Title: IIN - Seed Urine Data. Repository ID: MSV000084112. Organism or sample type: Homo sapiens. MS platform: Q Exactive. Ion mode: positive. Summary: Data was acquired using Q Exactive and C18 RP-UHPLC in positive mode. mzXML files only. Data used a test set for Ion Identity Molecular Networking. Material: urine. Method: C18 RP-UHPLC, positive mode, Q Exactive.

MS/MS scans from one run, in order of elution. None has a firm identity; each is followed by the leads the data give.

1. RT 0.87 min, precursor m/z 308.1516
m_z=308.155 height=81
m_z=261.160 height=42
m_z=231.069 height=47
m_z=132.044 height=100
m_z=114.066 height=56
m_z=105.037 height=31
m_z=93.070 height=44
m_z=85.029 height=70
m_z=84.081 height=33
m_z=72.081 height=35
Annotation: By mass alone: 114.066 C4H8N3O+, 93.070 C7H9+, 85.029 C4H5O2+, 84.081 C5H10N+, 72.081 C4H10N+. Commonly read as 84.081 (lysine or pipecolate immonium), though other structures fit.

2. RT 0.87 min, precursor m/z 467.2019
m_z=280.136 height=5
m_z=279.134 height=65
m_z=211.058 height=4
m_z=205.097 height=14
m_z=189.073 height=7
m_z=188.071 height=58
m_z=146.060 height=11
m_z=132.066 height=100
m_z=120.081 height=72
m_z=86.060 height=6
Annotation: By mass alone: 132.066 C5H10NO3+, 120.081 C8H10N+, 86.060 C4H8NO+. Commonly read as 120.081 (phenylalanine immonium), though other structures fit. Candidate ion formulas, none certain: C23H35N2O4S2+ (score 0.09, explains 93%).

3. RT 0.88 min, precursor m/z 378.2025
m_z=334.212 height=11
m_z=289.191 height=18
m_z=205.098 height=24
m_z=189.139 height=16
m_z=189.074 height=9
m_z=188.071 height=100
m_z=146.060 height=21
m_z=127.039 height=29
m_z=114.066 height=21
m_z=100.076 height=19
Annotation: Mass differences fit CO2 to 334.212. Candidate ion formulas, none certain: C19H28N3O5+ (score 0.83, explains 94%). Top candidate: [M+H]+ of C19H27N3O5. If C19H28N3O5+: main product ions: 334.212 C18H28N3O3+, 289.191 C17H25N2O2+, 205.098 C11H13N2O2+, 189.139 C12H17N2+, 188.071 C11H10NO2+, 146.060 C9H8NO+, 127.039 C6H7O3+, 114.066 C4H8N3O+, 100.076 C5H10NO+.

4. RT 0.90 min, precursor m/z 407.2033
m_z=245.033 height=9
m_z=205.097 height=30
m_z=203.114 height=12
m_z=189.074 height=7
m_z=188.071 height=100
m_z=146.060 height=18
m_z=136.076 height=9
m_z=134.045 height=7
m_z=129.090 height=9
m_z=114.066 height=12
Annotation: By mass alone: 136.076 C8H10NO+, 114.066 C4H8N3O+.

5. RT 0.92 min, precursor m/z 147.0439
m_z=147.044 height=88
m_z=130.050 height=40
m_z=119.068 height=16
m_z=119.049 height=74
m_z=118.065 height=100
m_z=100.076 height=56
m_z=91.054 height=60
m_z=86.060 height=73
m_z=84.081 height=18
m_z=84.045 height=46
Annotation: Mass differences fit CO to 119.049. By mass alone: 100.076 C5H10NO+, 91.054 C7H7+, 86.060 C4H8NO+, 84.081 C5H10N+, 84.045 C4H6NO+. Commonly read as 91.054 (benzyl or tropylium), 84.081 (lysine or pipecolate immonium), 84.045 (glutamate or glutamine fragment), though other structures fit.

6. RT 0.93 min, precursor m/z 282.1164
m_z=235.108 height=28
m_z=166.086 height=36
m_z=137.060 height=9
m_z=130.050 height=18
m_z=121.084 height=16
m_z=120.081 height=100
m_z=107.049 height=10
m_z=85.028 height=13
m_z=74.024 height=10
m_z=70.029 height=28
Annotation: Tentatively beta-aspartyl-phenylalanine, NC(CC(=O)NC(Cc1ccccc1)C(=O)O)C(=O)O (C13H16N2O5, [M+H]+). What was isolated is the M+1 isotope of that ion.

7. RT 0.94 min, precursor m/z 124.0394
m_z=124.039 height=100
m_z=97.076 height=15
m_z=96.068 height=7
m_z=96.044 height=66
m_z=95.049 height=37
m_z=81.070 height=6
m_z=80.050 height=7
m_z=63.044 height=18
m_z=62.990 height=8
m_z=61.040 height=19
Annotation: Likely formula C6H5NO2 ([M+H]+, ion C6H6NO2+).

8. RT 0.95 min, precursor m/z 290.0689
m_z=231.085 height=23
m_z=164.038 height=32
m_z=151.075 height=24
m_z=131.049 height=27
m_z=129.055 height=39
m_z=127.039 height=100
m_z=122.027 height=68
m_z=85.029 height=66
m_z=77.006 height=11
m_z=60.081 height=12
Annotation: Likely formula C11H15NO6S ([M+H]+, ion C11H16NO6S+). Class: Carboxylic acids and derivatives.
Fragment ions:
- 164.038 C5H10NO3S+
- 151.075 C9H11O2+
- 131.049 C9H7O+
- 129.055 C6H9O3+
- 127.039 C6H7O3+
- 122.027 C3H8NO2S+
- 85.029 C4H5O2+
- 77.006 C2H5OS+
- 60.081 C3H10N+

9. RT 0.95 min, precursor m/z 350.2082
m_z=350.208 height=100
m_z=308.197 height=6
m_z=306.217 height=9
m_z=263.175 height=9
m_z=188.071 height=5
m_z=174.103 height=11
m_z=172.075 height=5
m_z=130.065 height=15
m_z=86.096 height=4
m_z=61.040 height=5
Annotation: By mass alone: 130.065 C9H8N+, 86.096 C5H12N+. Commonly read as 130.065 (indole methylene), 86.096 (leucine or isoleucine immonium), though other structures fit. Candidate ion formulas, none certain: C18H28N3O4+ (score 0.32, explains 91%).

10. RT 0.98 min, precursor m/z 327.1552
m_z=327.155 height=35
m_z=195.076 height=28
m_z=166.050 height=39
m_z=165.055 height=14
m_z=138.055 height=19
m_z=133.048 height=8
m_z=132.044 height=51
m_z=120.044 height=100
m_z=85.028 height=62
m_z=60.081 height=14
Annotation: Ion formula probably C15H23N2O6+.
Fragment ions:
- 327.155 precursor
- 195.076 C9H11N2O3+
- 166.050 C8H8NO3+
- 165.055 C9H9O3+
- 138.055 C7H8NO2+
- 132.044 C8H6NO+
- 120.044 C7H6NO+
- 85.028 C4H5O2+
- 60.081 C3H10N+

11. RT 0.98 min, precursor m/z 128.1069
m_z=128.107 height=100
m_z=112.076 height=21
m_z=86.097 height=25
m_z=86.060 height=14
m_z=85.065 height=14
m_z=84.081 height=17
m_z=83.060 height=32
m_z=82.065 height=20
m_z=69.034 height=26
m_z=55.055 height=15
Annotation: The ion is C7H14NO+.
Fragment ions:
- 128.107 precursor
- 112.076 C6H10NO+ loss of CH4
- 86.097 C5H12N+ loss of C2H2O
- 86.060 C4H8NO+ loss of C3H6
- 85.065 C5H9O+ loss of C2H5N
- 84.081 C5H10N+ loss of C2H4O
- 82.065 C5H8N+ loss of C2H6O
- 69.034 C4H5O+ loss of C3H9N
- 55.055 C4H7+ loss of C3H7NO

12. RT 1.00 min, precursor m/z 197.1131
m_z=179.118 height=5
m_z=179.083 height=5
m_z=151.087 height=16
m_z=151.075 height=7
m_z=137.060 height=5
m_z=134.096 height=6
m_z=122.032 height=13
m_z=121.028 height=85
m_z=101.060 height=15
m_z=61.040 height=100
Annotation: By mass alone: 101.060 C5H9O2+.

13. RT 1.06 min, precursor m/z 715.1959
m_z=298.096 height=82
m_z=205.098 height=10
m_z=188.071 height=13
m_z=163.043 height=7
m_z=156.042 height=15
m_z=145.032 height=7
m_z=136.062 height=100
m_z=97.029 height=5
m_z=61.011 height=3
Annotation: By mass alone: 136.062 C5H6N5+, 97.029 C5H5O2+. Commonly read as 136.062 (protonated adenine), though other structures fit.

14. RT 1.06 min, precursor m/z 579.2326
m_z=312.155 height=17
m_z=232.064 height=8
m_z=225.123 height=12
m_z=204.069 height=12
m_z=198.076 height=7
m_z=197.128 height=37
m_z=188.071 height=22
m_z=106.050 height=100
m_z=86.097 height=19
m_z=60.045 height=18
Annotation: By mass alone: 106.050 C3H8NO3+, 86.097 C5H12N+, 60.045 C2H6NO+. Commonly read as 86.097 (leucine or isoleucine immonium), though other structures fit.

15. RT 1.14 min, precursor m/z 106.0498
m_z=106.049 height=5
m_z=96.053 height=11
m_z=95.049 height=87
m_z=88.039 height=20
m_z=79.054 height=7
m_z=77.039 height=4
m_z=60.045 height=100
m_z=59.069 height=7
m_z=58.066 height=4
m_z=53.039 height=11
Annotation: Likely SERINE, NC(CO)C(=O)O (C3H7NO3, [M+H]+).
Fragment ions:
- 106.049 precursor
- 88.039 C3H6NO2+ loss of H2O
- 60.045 C2H6NO+ loss of CH2O2
Candidates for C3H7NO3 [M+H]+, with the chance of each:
- SERINE, NC(CO)C(=O)O: 0.81
- something else: 0.19

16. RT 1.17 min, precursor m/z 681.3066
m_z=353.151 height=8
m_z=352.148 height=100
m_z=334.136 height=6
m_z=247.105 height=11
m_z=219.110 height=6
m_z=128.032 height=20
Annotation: Ion formula probably C28H46N6NaO12+. Another ion of the same compound would help confirm this.
Fragment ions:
- 352.148 C14H23N3NaO6+
- 247.105 C11H16N2NaO3+
- 219.110 C10H16N2NaO2+
- 128.032 C3H7NNaO3+

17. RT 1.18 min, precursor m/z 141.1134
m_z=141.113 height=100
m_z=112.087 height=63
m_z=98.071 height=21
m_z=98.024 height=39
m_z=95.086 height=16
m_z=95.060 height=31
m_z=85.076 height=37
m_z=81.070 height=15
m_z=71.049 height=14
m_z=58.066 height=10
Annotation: Tentatively Methenamine, C1N2CN3CN1CN(C2)C3 or a related isomer (C6H12N4, [M+H]+).
Fragment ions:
- 141.113 precursor
- 112.087 C5H10N3+ loss of CH3N
- 98.071 C4H8N3+ loss of C2H5N
- 95.060 C5H7N2+ loss of CH6N2
- 85.076 C4H9N2+ loss of C2H4N2
- 58.066 C3H8N+ loss of C3H5N3
Candidates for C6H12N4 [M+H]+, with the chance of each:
- Methenamine, C1N2CN3CN1CN(C2)C3: 0.28
- 1,2,3,4,5,6,7,8-octahydropyrazino[2,3-b]pyrazine, C1CNC2=C(N1)NCCN2: 0.05
- 1,3,5-triazatricyclo[3.3.1.03,7]nonan-7-amine, NC12CN3CN(CN1C3)C2: 0.03
- something else: 0.64

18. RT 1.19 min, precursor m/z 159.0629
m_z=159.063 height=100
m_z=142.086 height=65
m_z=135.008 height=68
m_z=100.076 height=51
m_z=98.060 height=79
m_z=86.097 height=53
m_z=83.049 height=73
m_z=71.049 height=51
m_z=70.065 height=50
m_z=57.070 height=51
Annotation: By mass alone: 57.070 C4H9+.

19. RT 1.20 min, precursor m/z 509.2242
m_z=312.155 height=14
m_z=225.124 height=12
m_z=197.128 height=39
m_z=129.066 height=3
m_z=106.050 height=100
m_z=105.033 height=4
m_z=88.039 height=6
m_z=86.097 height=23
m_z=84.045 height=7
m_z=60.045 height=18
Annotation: By mass alone: 106.050 C3H8NO3+, 88.039 C3H6NO2+, 86.097 C5H12N+, 84.045 C4H6NO+, 60.045 C2H6NO+. Commonly read as 86.097 (leucine or isoleucine immonium), though other structures fit. Candidate ion formulas, none certain: C23H33N4O9+ (score 0.13, explains 95%).

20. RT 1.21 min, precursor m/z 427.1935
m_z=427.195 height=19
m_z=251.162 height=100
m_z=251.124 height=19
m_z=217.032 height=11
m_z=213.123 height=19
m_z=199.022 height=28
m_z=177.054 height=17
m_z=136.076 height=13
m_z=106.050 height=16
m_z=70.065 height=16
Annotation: Mass differences fit C6H8O6 to 251.162. By mass alone: 136.076 C8H10NO+, 106.050 C3H8NO3+, 70.065 C4H8N+. Commonly read as 70.065 (proline immonium), though other structures fit.

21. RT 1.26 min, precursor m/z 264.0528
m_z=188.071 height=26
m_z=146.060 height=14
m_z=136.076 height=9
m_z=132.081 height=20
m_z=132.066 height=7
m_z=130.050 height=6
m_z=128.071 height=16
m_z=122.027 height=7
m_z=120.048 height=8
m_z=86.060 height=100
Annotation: Ion formula probably C9H14NO6S+. Another ion of the same compound would help confirm this.

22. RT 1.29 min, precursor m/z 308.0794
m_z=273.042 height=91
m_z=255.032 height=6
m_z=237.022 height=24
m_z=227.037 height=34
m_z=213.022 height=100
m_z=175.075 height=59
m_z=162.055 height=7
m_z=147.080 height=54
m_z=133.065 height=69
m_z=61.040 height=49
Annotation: Mass differences fit H2O + NH3 to 273.042. Candidate ion formulas, none certain: C14H15ClN3O3+ (score 0.60, explains 93%); C13H15N3O4P+ (score 0.12, explains 97%). Top candidate: [M+H]+ of C14H14ClN3O3. If C14H15ClN3O3+: fragments: 273.042 C14H10ClN2O2+, 255.032 C14H8ClN2O+, 227.037 C13H8ClN2+, 213.022 C12H6ClN2+, 175.075 C11H11O2+, 162.055 C9H8NO2+, 147.080 C10H11O+, 133.065 C9H9O+.

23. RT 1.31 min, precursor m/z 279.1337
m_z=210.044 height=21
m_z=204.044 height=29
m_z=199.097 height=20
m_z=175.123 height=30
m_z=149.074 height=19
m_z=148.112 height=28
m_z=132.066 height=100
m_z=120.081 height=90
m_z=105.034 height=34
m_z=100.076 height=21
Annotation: Ion formula probably C14H19N2O4+. Class: Carboxylic acids and derivatives.
Fragment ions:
- 199.097 C10H15O4+ loss of C4H4N2
- 175.123 C11H15N2+
- 148.112 C10H14N+
- 132.066 C5H10NO3+
- 120.081 C8H10N+
- 105.034 C7H5O+
- 100.076 C5H10NO+
Candidates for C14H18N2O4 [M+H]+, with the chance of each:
- NC(Cc1ccccc1)C(=O)N1CC(O)CC1C(=O)O: 0.43
- something else: 0.57

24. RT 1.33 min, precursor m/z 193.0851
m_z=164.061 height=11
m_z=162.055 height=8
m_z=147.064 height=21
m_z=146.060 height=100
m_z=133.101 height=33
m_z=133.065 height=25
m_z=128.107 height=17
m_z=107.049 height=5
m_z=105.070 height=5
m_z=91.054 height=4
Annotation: Ion formula probably C11H13O3+. The call may need more than this one scan. Much of the strong signal is not assigned to this ion.

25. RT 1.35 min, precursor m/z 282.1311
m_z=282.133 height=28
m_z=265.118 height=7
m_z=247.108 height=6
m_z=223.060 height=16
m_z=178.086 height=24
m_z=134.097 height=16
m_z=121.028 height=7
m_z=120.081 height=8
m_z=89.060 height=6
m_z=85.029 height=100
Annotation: Likely formula C12H21NO5 ([M+Na]+, ion C12H21NNaO5+). Class: Carboxylic acids and derivatives. Another ion of the same compound would help confirm this.
Fragment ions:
- 282.133 precursor
- 178.086 C10H12NO2+
- 134.097 C9H12N+
- 121.028 C7H5O2+
- 120.081 C8H10N+
- 89.060 C4H9O2+
- 85.029 C4H5O2+

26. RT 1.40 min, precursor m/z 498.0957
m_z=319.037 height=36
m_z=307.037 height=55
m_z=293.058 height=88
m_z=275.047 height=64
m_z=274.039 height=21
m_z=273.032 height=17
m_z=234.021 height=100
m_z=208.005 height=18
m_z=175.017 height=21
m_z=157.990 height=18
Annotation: Unknown.

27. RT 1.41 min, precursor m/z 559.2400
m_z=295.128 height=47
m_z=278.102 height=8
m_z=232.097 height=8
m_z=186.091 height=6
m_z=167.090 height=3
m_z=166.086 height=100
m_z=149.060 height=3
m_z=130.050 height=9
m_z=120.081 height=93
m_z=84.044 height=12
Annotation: By mass alone: 130.050 C5H8NO3+, 120.081 C8H10N+, 84.044 C4H6NO+. Commonly read as 120.081 (phenylalanine immonium), though other structures fit.

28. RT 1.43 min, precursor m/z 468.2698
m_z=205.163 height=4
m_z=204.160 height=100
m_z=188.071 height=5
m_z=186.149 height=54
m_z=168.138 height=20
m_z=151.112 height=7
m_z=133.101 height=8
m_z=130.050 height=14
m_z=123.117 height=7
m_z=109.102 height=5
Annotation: Candidate ion formulas, none certain: C23H38N3O7+ (score 0.69, explains 93%). Top candidate: [M+H]+ of C23H37N3O7. If C23H38N3O7+: peaks explained: 204.160 C10H22NO3+, 188.071 C11H10NO2+, 186.149 C10H20NO2+, 168.138 C10H18NO+, 151.112 C10H15O+, 133.101 C10H13+, 130.050 C5H8NO3+, 123.117 C9H15+, 109.102 C8H13+.

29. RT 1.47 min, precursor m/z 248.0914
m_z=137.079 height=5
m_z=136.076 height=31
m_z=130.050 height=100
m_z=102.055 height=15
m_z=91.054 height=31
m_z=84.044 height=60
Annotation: Tentatively N-Phenylacetylglutamic acid, O=C(O)CCC(NC(=O)Cc1ccccc1)C(=O)O or a related isomer (C13H15NO5, [M+H-H2O]+). Class: Carboxylic acids and derivatives.
Fragment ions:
- 136.076 C8H10NO+
- 130.050 C5H8NO3+
- 102.055 C4H8NO2+
- 91.054 C7H7+
- 84.044 C4H6NO+
Candidates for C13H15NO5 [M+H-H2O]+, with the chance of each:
- N-Phenylacetylglutamic acid, O=C(O)CCC(NC(=O)Cc1ccccc1)C(=O)O: 0.45
- something else: 0.55

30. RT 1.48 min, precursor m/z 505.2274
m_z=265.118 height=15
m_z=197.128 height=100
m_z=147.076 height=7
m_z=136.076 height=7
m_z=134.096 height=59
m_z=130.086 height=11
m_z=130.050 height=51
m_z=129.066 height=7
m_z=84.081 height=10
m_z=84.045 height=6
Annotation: By mass alone: 147.076 C5H11N2O3+, 136.076 C8H10NO+, 134.096 C9H12N+, 130.086 C6H12NO2+, 130.050 C5H8NO3+, 129.066 C5H9N2O2+, 84.081 C5H10N+, 84.045 C4H6NO+.
